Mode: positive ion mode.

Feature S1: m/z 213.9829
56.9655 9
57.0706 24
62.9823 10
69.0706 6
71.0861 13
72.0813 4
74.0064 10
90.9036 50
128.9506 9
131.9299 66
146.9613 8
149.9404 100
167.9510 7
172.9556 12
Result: Reads as inorganic or metal-containing ion. Confidence 0.80. Retention 23 s.

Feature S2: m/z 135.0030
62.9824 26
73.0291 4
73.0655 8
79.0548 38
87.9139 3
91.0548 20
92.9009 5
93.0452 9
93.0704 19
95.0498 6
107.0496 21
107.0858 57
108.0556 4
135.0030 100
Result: No confident formula. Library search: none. Retention 22 s.

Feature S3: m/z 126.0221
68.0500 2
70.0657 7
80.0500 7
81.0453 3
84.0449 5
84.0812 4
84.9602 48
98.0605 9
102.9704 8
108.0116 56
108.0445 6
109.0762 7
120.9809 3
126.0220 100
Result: Neutral losses: H2O to 108.0116. C2H7NO3S, seen as [M+H]+; assigned to Taurine, NCCS(=O)(=O)O. Retention 20 s.

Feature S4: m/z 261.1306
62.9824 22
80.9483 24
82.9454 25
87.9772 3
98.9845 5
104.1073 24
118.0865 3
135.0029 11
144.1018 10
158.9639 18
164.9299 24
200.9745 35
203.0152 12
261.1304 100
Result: The ion is C10H22NaO6+. This ion alone may not settle the call. Much of the strong signal is not assigned to this ion. Retention 22 s.

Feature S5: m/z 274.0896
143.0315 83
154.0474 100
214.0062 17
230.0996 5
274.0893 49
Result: [M+Na]+ of C9H17NO7, probably CC(NC(C=O)C(O)C(O)C(O)CO)C(=O)O. Confidence 0.81. Retention 19 s.
Possible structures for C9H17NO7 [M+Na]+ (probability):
0.81 CC(NC(C=O)C(O)C(O)C(O)CO)C(=O)O
0.03 CC(NC1C(O)OC(CO)C(O)C1O)C(=O)O (in silico)
0.16 other

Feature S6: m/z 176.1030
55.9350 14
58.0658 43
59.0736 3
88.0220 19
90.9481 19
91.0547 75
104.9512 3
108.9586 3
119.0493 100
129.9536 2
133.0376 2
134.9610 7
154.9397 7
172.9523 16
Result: The ion is C6H14N3O3+. This scan alone may not settle the call. Much of the strong signal is not assigned to this ion. Retention 23 s.

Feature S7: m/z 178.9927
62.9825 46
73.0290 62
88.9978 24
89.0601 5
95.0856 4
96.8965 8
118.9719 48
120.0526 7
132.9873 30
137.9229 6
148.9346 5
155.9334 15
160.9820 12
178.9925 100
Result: Neutral losses: H2O to 160.9820, CH2O2 to 132.9873, C2H4O2 to 118.9719. No confident formula. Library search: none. Retention 21 s.

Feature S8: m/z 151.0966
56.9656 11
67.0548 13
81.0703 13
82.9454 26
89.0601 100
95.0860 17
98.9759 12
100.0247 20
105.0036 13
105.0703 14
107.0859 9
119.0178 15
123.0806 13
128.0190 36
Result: [M+H]+ of C6H14O4, probably Triethylene glycol, OCCOCCOCCO. Much of the strong signal is not assigned to this ion. Retention 22 s.

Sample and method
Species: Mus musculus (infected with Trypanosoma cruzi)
Mass spectrometer: Q Exactive
Run details: material: blood plasma; health: acute Chagas disease; extract: methanol (100%); latitude and longitude as deposited: 35.19 N, 97.44 W; treatment: carnitine; method: polar C18, positive mode, Q Exactive
Title: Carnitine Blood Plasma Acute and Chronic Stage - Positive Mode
